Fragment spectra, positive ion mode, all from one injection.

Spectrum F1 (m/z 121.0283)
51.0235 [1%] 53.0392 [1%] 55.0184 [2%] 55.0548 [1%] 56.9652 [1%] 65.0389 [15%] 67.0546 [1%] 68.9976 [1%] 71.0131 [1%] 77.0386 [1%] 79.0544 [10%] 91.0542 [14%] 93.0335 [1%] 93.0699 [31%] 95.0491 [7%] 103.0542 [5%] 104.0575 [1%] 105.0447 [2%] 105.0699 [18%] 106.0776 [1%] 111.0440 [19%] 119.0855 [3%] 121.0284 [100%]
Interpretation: The ion is C7H5O2+. Elutes at 1.1 min.

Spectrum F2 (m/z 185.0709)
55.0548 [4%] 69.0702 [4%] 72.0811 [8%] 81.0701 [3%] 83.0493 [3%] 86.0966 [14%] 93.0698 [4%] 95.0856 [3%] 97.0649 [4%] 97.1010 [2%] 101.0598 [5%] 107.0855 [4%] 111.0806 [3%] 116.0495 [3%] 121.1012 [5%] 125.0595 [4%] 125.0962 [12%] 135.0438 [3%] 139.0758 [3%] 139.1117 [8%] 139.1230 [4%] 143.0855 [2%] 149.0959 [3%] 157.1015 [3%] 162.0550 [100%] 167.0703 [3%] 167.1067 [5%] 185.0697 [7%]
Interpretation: The ion is C11H9N2O+. This ion alone may not settle the call. Some main peaks are unassigned, so the spectrum may be mixed. Elutes at 1.1 min.

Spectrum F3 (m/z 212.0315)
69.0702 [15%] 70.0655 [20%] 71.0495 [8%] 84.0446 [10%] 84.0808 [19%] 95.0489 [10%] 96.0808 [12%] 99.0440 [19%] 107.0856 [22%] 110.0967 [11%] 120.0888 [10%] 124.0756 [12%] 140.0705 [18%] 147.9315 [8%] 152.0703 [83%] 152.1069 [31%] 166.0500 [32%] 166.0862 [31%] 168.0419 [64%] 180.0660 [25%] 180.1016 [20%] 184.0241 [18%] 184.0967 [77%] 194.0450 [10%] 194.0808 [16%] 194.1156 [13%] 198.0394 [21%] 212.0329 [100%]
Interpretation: Best ion formula, uncertain: C10H7NNaO3+. This ion alone may not settle the call. Elutes at 1.2 min.

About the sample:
Source given for the study: environmental samples
MS platform: Q Exactive
Sample: method: C18 reversed-phase, positive mode, Q Exactive DDA
Project: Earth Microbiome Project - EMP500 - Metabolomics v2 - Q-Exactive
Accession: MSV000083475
